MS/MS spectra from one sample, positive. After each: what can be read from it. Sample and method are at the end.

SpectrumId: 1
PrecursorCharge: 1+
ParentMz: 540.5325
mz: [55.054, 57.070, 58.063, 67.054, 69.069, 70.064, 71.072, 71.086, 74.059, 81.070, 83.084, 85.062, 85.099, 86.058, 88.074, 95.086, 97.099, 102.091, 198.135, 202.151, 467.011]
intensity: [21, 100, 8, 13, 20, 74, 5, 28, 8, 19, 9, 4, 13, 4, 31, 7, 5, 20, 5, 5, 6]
Formula candidates: C34H70NO3+ 0.73. Top candidate: [M+H]+ of C34H69NO3. Under C34H70NO3+: fragments: 102.091 C5H12NO+, 97.099 C7H13+, 95.086 C7H11+, 88.074 C4H10NO+, 85.099 C6H13+, 83.084 C6H11+, 81.070 C6H9+, 74.059 C3H8NO+, 71.086 C5H11+, 70.064 C4H8N+, 69.069 C5H9+, 67.054 C5H7+, 57.070 C4H9+, 55.054 C4H7+. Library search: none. Retention 206 s.

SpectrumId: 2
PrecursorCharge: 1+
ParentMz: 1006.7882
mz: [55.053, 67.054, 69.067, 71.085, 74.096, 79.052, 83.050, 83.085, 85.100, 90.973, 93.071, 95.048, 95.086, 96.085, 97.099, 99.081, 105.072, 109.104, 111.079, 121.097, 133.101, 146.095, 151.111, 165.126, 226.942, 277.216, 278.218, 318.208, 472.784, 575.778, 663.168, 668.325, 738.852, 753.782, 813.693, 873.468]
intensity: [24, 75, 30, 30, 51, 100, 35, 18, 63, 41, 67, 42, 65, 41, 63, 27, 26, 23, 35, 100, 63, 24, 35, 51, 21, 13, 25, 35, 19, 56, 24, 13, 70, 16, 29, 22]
By mass alone: 133.101 C10H13+, 97.099 C7H13+, 95.086 C7H11+, 93.071 C7H9+, 85.100 C6H13+, 83.085 C6H11+, 83.050 C5H7O+, 74.096 C4H12N+, 71.085 C5H11+, 55.053 C4H7+. Formula: undetermined. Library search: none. Retention 208 s.

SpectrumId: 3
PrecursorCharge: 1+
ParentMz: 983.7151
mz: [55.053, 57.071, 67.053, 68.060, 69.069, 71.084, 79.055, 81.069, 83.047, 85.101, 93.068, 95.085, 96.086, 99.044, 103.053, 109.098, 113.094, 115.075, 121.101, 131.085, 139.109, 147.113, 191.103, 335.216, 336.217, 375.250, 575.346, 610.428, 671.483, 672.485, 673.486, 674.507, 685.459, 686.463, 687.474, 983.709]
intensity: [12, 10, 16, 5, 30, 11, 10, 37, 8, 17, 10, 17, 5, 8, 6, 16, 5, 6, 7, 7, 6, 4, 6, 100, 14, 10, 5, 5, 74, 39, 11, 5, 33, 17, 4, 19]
ion: ["C4H7+", "C4H9+", "C5H7+", null, "C5H9+", "C5H11+", "C6H7+", "C6H9+", null, "C6H13+", null, "C7H11+", null, "C5H7O2+", "C8H7+", null, null, "C6H11O2+", "C9H13+", "C10H11+", "C7H16NaO+", null, "C10H16NaO2+", "C18H32NaO4+", null, null, "C29H51O11+", null, null, null, null, null, null, null, null, "precursor"]
C57H100NaO11+; most likely C57H100O11 as [M+Na]+. No structure assigned. Likely class: Glycerolipids. Confidence 0.94. Retention 208 s.

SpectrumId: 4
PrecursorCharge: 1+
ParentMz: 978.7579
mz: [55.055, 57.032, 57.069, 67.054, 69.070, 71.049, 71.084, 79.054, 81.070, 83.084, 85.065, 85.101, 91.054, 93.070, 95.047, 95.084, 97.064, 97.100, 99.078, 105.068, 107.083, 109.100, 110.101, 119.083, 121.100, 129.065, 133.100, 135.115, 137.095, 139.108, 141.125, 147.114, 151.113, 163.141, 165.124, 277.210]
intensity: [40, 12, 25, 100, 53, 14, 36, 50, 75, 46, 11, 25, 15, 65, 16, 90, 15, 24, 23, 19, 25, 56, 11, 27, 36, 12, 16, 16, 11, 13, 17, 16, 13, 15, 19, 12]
ion: ["C4H7+", "C3H5O+", "C4H9+", "C5H7+", "C5H9+", "C4H7O+", "C5H11+", "C6H7+", "C6H9+", "C6H11+", "C5H9O+", "C6H13+", "C7H7+", "C7H9+", null, "C7H11+", "C6H9O+", "C7H13+", null, "C8H9+", null, "C8H13+", null, null, "C9H13+", null, "C10H13+", "C10H15+", "C9H13O+", null, null, null, null, null, null, null]
Best ion formula, uncertain: C57H104NO11+. Confidence 0.67. Retention 208 s.

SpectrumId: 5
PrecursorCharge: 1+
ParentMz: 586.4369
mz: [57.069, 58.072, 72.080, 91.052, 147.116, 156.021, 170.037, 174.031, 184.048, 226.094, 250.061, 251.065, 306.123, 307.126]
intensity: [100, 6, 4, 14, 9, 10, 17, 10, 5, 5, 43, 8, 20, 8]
ion: ["C4H9+", null, "C4H10N+", null, "C11H15+", null, null, "C6H9NO3P+", null, null, "C12H13NO3P+", null, "C16H21NO3P+", null]
Best ion formula, uncertain: C36H61NO3P+. Likely class: Benzene and substituted derivatives. Confidence 0.54. Retention 209 s.

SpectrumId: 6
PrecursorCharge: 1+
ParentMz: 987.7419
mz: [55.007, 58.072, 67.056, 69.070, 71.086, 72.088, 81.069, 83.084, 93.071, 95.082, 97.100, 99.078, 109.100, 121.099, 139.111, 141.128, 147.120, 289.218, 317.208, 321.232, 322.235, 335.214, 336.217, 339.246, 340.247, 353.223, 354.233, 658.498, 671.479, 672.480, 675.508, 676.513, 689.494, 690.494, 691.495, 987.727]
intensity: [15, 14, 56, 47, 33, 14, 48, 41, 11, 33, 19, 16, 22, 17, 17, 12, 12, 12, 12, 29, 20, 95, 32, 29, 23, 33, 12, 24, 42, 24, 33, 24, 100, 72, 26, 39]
By mass alone: 97.100 C7H13+, 93.071 C7H9+, 83.084 C6H11+, 71.086 C5H11+, 69.070 C5H9+, 67.056 C5H7+. Formula: undetermined. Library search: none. Retention 212 s.

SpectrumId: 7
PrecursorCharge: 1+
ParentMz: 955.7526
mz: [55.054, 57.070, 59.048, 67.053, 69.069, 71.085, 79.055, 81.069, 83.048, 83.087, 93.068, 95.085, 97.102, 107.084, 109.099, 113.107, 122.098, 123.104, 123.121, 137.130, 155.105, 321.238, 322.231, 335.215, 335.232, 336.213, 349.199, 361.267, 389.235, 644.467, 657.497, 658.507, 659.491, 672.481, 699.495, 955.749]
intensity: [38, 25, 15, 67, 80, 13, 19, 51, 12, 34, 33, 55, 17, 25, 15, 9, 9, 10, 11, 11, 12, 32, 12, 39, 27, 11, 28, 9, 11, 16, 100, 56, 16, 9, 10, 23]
ion: ["C4H7+", "C4H9+", "C3H7O+", null, "C5H9+", "C5H11+", "C6H7+", null, "C5H7O+", null, null, "C7H11+", "C7H13+", null, null, null, null, null, null, null, null, null, null, "C18H32NaO4+", "C22H32NaO+", null, null, "C21H38NaO3+", "C23H33O5+", null, "C37H69O9+", null, "C40H67O7+", null, null, "precursor"]
C57H104NaO9+; most likely C57H104O9 as [M+Na]+. No structure assigned. Likely class: Glycerolipids. A better scan would help confirm this. Confidence 0.75. Retention 212 s.

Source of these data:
Sample origin: Antarctic bacteria
Instrument: Agilent QTOF
Preparation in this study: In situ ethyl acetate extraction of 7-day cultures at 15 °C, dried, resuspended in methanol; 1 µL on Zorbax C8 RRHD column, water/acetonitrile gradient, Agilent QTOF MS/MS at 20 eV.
Medium: CGA
Treatment: lipopolysaccharide (LPS)
Data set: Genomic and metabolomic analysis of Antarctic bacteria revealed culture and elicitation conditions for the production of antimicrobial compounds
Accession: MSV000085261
